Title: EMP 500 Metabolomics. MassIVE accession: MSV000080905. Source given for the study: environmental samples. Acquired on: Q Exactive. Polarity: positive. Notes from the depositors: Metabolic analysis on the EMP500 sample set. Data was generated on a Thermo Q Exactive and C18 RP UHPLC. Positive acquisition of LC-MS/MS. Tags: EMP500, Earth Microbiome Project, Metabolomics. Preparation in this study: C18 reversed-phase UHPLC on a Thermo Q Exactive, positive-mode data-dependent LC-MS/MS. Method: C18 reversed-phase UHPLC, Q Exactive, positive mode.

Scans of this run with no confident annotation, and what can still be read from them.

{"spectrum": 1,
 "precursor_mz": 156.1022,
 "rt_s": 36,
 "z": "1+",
 "ions": [[55.0547, 10, "C4H7+"], [56.9653, 27], [67.0546, 28, "C5H7+ (C3H7NO2 lost)"], [74.9312, 15], [79.0545, 15, "C6H7+ (C2H7NO2 lost)"], [81.0338, 24, "C5H5O+ (C3H9NO lost)"], [81.0701, 44, "C6H9+ (C2H5NO2 lost)"], [86.0966, 53, "C5H12N+ (C3H2O2 lost)"], [93.0700, 12, "C7H9+ (CH5NO2 lost)"], [95.0493, 23, "C6H7O+ (C2H7NO lost)"], [95.0857, 10, "C7H11+ (CH3NO2 lost)"], [96.0446, 20, "C5H6NO+ (C3H8O lost)"], [96.0809, 100, "C6H10N+ (C2H4O2 lost)"], [97.0285, 19, "C5H5O2+ (C3H9N lost)"], [97.0649, 48, "C6H9O+ (C2H5NO lost)"], [99.0808, 13, "C6H11O+ (C2H3NO lost)"], [109.0648, 11, "C7H9O+ (CH5NO lost)"], [110.0602, 38, "C6H8NO+ (C2H6O lost)"], [110.0967, 11, "C7H12N+ (CH2O2 lost)"], [111.0442, 17, "C6H7O2+ (C2H7N lost)"], [113.9639, 12], [114.0554, 11, "C5H8NO2+ (C3H6 lost)"], [123.0918, 19], [124.0395, 18], [138.0552, 30], [138.0915, 26, "C8H12NO+ (H2O lost)"], [139.0759, 12, "C8H11O2+ (NH3 lost)"], [156.1022, 48, "C8H14NO2+ precursor"]]}
ID: Likely formula C8H13NO2 ([M+H]+, ion C8H14NO2+). (p = 0.84)

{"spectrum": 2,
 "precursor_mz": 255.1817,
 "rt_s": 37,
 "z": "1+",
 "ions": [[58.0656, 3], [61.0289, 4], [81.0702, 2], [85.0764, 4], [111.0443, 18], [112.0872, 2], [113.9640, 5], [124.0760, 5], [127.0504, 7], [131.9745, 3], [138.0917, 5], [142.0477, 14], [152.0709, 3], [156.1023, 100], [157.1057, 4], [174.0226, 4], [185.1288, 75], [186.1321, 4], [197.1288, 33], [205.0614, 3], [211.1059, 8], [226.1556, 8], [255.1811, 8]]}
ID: Tentative formulas, best first: C12H23N4O2+ (77% of fragment height). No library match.

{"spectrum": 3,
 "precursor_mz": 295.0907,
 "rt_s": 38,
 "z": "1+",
 "ions": [[70.0657, 3], [84.0446, 4, "C4H6NO+"], [86.0967, 5], [120.0810, 100, "C8H10N+"], [121.0849, 6], [128.0710, 8, "C6H10NO2+"], [130.0501, 3], [148.0609, 11, "C5H10NO4+"], [149.0325, 19], [152.0572, 4], [169.0477, 4], [172.9430, 8], [175.0283, 3], [190.9534, 9], [201.0614, 4], [213.0230, 6], [219.0719, 4], [225.1232, 3], [254.9855, 5], [263.0643, 11], [272.9950, 10], [277.1201, 3], [295.0899, 33, "C13H15N2O6+ precursor"]]}
ID: Ion formula probably C13H15N2O6+. A better scan would help confirm this. (p = 0.64)

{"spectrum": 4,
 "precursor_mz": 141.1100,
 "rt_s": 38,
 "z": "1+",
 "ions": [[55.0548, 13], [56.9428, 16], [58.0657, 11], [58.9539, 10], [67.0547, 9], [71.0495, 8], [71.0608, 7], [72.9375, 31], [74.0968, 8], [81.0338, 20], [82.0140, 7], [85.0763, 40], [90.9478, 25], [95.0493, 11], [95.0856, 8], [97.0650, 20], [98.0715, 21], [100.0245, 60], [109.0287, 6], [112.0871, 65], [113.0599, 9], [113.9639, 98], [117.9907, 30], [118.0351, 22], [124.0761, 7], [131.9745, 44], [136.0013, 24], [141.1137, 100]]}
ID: Fragments with one fitting formula: 74.0968 C4H12N+, 58.0657 C3H8N+. No formula scored well. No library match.

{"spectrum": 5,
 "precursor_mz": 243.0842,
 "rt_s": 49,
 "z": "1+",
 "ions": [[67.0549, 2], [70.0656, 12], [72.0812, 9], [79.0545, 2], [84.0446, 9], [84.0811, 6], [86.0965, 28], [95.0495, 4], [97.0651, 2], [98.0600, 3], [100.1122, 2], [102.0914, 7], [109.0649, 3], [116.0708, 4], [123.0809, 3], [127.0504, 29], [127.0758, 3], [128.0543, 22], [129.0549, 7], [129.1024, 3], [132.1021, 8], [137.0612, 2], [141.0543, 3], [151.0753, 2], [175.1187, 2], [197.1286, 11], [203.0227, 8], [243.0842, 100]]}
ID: Fragments with one fitting formula: 84.0811 C5H10N+, 84.0446 C4H6NO+, 79.0545 C6H7+, 72.0812 C4H10N+, 70.0656 C4H8N+, 67.0549 C5H7+. Possible markers: 84.0811 (lysine or pipecolate immonium), 84.0446 (glutamate or glutamine fragment), 70.0656 (proline immonium). No formula scored well. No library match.

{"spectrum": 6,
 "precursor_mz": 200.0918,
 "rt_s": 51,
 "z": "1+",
 "ions": [[55.9350, 18], [70.0655, 17, "C4H8N+"], [72.0810, 19, "C4H10N+"], [74.0968, 30], [80.9480, 17], [86.0965, 25, "C5H12N+"], [93.0700, 17, "C7H9+"], [95.0490, 23, "C6H7O+"], [98.0964, 15, "C6H12N+"], [99.0440, 42, "C5H7O2+"], [109.0648, 14, "C7H9O+ (C2H5NO3 lost)"], [113.0599, 16, "C6H9O2+ (C3H5NO2 lost)"], [114.9720, 17], [123.0439, 15, "C7H7O2+ (C2H7NO2 lost)"], [123.0806, 16, "C8H11O+ (CH3NO3 lost)"], [126.0549, 15, "C6H8NO2+ (C3H6O2 lost)"], [128.9509, 100], [135.9452, 41], [136.0756, 25, "C8H10NO+ (CH2O2 + H2O lost)"], [137.0606, 27, "C8H9O2+ (CH5NO2 lost)"], [139.0754, 16, "C8H11O2+ (CH3NO2 lost)"], [140.0702, 21, "C7H10NO2+ (C2H4O2 lost)"], [146.9615, 68], [153.9561, 20], [154.0868, 29, "C8H12NO2+ (CH2O2 lost)"], [158.9615, 38], [182.0810, 40, "C9H12NO3+ (H2O lost)"], [183.1018, 22]]}
ID: Ion formula probably C9H14NO4+. (p = 0.89)

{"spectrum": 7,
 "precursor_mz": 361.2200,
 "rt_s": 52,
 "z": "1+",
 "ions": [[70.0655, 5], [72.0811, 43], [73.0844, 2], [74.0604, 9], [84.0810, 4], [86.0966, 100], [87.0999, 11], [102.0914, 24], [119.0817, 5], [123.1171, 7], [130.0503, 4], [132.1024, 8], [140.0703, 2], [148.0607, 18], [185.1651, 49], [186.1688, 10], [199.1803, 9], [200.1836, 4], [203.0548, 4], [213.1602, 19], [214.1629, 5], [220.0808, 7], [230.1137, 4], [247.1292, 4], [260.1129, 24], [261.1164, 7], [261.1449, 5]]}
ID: Fragments with one fitting formula: 123.1171 C9H15+, 119.0817 C4H11N2O2+, 86.0966 C5H12N+, 74.0604 C3H8NO+, 72.0811 C4H10N+. Possible markers: 86.0966 (leucine or isoleucine immonium). Tentative formulas, best first: C14H29N6O5+ (85% of fragment height). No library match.

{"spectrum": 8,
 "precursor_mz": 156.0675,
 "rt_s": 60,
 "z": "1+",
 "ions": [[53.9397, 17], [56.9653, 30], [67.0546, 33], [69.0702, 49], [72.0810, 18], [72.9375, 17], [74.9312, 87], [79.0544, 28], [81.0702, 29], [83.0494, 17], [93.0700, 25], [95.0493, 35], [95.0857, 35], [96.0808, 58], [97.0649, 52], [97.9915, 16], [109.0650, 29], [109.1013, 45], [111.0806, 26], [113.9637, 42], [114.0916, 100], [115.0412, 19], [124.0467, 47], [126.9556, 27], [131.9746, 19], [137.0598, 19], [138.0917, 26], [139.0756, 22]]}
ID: Likely formula C7H9NO3 ([M+H]+, ion C7H10NO3+). Much of the strong signal is not assigned to this ion.

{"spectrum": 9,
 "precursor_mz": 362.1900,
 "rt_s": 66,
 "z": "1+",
 "ions": [[62.0605, 4, "C2H8NO+"], [70.0657, 4, "C4H8N+"], [72.0812, 5, "C4H10N+"], [74.0604, 45, "C3H8NO+"], [84.0445, 19, "C4H6NO+"], [86.0966, 100, "C5H12N+"], [87.0997, 22], [101.0710, 13, "C4H9N2O+"], [102.0553, 17, "C4H8NO2+"], [102.0914, 57, "C5H12NO+"], [123.1171, 11, "C9H15+"], [132.1020, 47, "C6H14NO2+"], [140.0708, 59, "C7H10NO2+"], [148.0618, 12], [158.0818, 12, "C7H12NO3+"], [167.0818, 4, "C8H11N2O2+"], [168.0652, 22, "C8H10NO3+"], [175.0350, 5, "C5H7N2O5+"], [185.0922, 22, "C8H13N2O3+"], [197.1291, 10, "C10H17N2O2+"], [200.1835, 5], [203.1028, 85, "C8H15N2O4+"], [213.0873, 12, "C9H13N2O4+"], [231.0976, 64, "C9H15N2O5+"], [243.1349, 13, "C11H19N2O4+"], [251.0934, 15, "C13H15O5+"], [269.1032, 12, "C13H17O6+ (C2H11N3O lost)"], [344.1918, 4]]}
ID: Ion formula probably C15H28N3O7+. A better scan would help confirm this. (p = 0.54)

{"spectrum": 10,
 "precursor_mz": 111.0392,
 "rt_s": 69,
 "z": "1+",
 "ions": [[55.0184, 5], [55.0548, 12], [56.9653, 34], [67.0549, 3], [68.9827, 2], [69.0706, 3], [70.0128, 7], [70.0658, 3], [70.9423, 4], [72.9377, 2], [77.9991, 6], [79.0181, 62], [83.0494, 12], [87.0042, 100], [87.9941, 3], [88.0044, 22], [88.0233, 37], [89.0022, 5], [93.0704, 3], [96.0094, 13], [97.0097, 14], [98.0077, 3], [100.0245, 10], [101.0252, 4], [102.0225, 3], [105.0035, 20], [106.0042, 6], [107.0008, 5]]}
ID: No formula scored well. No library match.

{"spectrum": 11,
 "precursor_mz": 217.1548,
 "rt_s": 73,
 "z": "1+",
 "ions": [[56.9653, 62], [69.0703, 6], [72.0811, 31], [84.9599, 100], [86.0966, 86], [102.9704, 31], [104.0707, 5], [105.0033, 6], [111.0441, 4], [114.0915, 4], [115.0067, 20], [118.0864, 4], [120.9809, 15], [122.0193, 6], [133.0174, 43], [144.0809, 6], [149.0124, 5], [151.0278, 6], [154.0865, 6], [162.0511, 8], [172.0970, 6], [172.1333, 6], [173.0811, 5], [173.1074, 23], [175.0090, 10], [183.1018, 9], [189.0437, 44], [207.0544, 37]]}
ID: Likely formula C10H20N2O3 ([M+H]+, ion C10H21N2O3+). Much of the strong signal is not assigned to this ion.

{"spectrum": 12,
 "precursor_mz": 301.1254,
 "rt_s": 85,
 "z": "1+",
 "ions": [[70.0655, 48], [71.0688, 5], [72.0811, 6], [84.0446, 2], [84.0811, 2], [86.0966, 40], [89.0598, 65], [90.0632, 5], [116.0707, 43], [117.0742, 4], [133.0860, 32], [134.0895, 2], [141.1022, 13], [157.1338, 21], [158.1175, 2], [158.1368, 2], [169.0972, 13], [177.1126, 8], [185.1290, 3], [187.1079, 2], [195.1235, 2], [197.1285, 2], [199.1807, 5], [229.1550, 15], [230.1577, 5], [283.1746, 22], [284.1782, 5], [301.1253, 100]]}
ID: Fragments with one fitting formula: 116.0707 C5H10NO2+, 89.0598 C4H9O2+, 86.0966 C5H12N+, 72.0811 C4H10N+, 70.0655 C4H8N+. Possible markers: 89.0598 (polyethylene glycol unit), 86.0966 (leucine or isoleucine immonium), 70.0655 (proline immonium). No formula scored well. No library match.

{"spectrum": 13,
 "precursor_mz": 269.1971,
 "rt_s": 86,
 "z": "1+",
 "ions": [[85.0762, 4], [110.0714, 2], [112.0871, 2], [152.1072, 5, "C9H14NO+"], [170.1178, 100, "C9H16NO2+ (C4H9N3 lost)"], [171.1213, 4], [199.1443, 57, "C10H19N2O2+ (C3H6N2 lost)"], [200.1476, 3], [211.1444, 36, "C11H19N2O2+ (C2H6N2 lost)"], [240.1707, 6, "C12H22N3O2+ (CH3N lost)"], [269.1969, 3, "C13H25N4O2+ precursor"]]}
ID: Ion formula probably C13H25N4O2+. Another ion of the same compound would help confirm this. (p = 0.54)

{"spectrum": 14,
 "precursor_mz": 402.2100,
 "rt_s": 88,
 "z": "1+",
 "ions": [[58.0657, 4], [70.0655, 18, "C4H8N+"], [72.0811, 29, "C4H10N+"], [81.0702, 9, "C6H9+"], [84.0810, 5, "C5H10N+"], [86.0966, 43, "C5H12N+"], [102.0916, 5, "C5H12NO+"], [116.0707, 5, "C5H10NO2+"], [123.1170, 29, "C9H15+"], [136.0759, 5, "C8H10NO+"], [143.1178, 4], [145.0500, 18, "C6H9O4+"], [157.0970, 4], [162.0759, 7, "C6H12NO4+"], [185.0927, 3], [187.1071, 7], [189.1239, 4], [201.1234, 5], [202.1076, 100, "C9H16NO4+"], [203.1104, 5], [215.1036, 3], [217.1187, 5], [228.1235, 4], [229.1542, 8], [402.2125, 40, "C19H32NO8+ precursor"]]}
ID: Likely formula C19H31NO8 ([M+H]+, ion C19H32NO8+). Likely class: Carboxylic acids and derivatives. (p = 0.89).
Structure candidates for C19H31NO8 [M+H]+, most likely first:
  CC1(C)CC(OC(=O)CCC(=O)O)CC(C)(C)N1CCOC(=O)CCC(=O)O (in silico) 22%
  none of these 78%

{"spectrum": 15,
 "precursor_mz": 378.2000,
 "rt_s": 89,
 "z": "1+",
 "ions": [[70.0655, 100, "C4H8N+"], [72.0811, 15, "C4H10N+"], [86.0966, 9, "C5H12N+"], [102.0914, 4], [103.0953, 3], [116.0707, 58, "C5H10NO2+"], [120.0809, 27, "C8H10N+"], [136.0758, 29, "C8H10NO+"], [169.1337, 11, "C9H17N2O+"], [197.1291, 8, "C10H17N2O2+"], [217.0980, 4, "C12H13N2O2+"], [217.1344, 6, "C13H17N2O+"], [230.1121, 7], [231.0978, 22, "C9H15N2O5+"], [235.1448, 16, "C13H19N2O2+"], [245.1288, 4, "C14H17N2O2+"], [263.1397, 5, "C14H19N2O3+"], [279.1336, 32, "C14H19N2O4+ (C5H9NO lost)"], [280.1357, 4], [346.1397, 4], [378.2025, 6, "C19H28N3O5+ precursor"]]}
ID: Likely formula C19H27N3O5 ([M+H]+, ion C19H28N3O5+). A better scan would help confirm this. (p = 0.72).
Structure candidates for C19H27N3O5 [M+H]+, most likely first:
  Val-Tyr-Pro, CC(C)C(N)C(=O)NC(Cc1ccc(O)cc1)C(=O)N1CCCC1C(=O)O 20%
  Tyr-Val-Pro, CC(C)C(NC(=O)C(N)Cc1ccc(O)cc1)C(=O)N1CCCC1C(=O)O 14%
  none of these 66%

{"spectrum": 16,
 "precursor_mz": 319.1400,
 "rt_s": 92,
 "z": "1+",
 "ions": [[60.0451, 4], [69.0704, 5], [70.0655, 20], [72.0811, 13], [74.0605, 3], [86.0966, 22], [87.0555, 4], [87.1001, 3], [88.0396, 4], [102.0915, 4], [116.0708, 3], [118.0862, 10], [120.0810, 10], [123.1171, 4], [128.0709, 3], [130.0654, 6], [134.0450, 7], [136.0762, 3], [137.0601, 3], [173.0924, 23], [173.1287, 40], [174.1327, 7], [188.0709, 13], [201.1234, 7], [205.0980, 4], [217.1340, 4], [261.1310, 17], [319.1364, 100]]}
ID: Tentative formulas, best first: C15H19N4O4+ (89% of fragment height). The first would be C15H18N4O4 as [M+H]+. Assuming C15H19N4O4+: peaks explained: 217.1340 C13H17N2O+, 205.0980 C11H13N2O2+, 188.0709 C11H10NO2+, 173.0924 C7H13N2O3+, 137.0601 C8H9O2+, 136.0762 C8H10NO+, 134.0450 C4H8NO4+, 130.0654 C9H8N+, 128.0709 C6H10NO2+, 123.1171 C9H15+, 120.0810 C8H10N+, 118.0862 C5H12NO2+, 116.0708 C5H10NO2+, 102.0915 C5H12NO+, 88.0396 C3H6NO2+, 87.0555 C3H7N2O+, 86.0966 C5H12N+, 74.0605 C3H8NO+, 72.0811 C4H10N+, 70.0655 C4H8N+, 69.0704 C5H9+, 60.0451 C2H6NO+. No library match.

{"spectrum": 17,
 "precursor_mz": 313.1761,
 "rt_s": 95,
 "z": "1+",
 "ions": [[56.0500, 5, "C3H6N+"], [70.0655, 100, "C4H8N+"], [71.0687, 2], [84.0808, 2], [86.0966, 8, "C5H12N+"], [90.0550, 2], [116.0709, 6, "C5H10NO2+"], [154.0865, 11, "C8H12NO2+"], [197.1286, 3], [214.1438, 7, "C11H20NO3+ (C4H5NO2 lost)"], [229.1550, 55, "C11H21N2O3+ (C4H4O2 lost)"], [230.1581, 3], [241.1551, 4], [243.1707, 6, "C12H23N2O3+ (C3H2O2 lost)"], [255.1710, 2], [313.1740, 7, "C15H25N2O5+ precursor"]]}
ID: Ion formula probably C15H25N2O5+. Another ion of the same compound would help confirm this. (p = 0.73)

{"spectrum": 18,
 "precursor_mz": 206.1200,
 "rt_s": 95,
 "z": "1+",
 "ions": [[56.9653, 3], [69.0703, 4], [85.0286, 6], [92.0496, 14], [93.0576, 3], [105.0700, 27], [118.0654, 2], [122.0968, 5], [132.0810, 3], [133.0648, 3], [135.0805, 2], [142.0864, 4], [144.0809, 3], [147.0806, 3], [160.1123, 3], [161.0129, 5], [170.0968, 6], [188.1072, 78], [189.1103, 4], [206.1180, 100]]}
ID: No formula scored well. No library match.

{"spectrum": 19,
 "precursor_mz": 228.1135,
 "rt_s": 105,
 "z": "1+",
 "ions": [[70.0655, 30, "C4H8N+"], [72.0812, 18], [73.0287, 21], [81.0700, 11, "C6H9+"], [86.0966, 63], [93.0701, 11, "C7H9+"], [95.0493, 43, "C6H7O+"], [99.0441, 54], [107.0855, 11, "C8H11+"], [109.0649, 27, "C7H9O+"], [123.0803, 11, "C8H11O+"], [129.1023, 11], [130.0657, 16, "C9H8N+ (C4H6N2O lost)"], [135.0806, 13, "C9H11O+ (C4H3N3 lost)"], [140.0471, 22], [151.1119, 11], [153.0912, 19], [155.0708, 42], [157.0763, 100, "C10H9N2+ (C3H5NO lost)"], [169.1223, 17], [181.0498, 46], [182.1540, 12], [183.0911, 20, "C12H11N2+ (CH3NO lost)"], [184.1335, 13], [200.1185, 100, "C12H14N3+ (CO lost)"], [210.0402, 19], [210.1493, 12], [228.1139, 75, "C13H14N3O+ precursor"]]}
ID: Likely formula C13H13N3O ([M+H]+, ion C13H14N3O+). (p = 0.70)
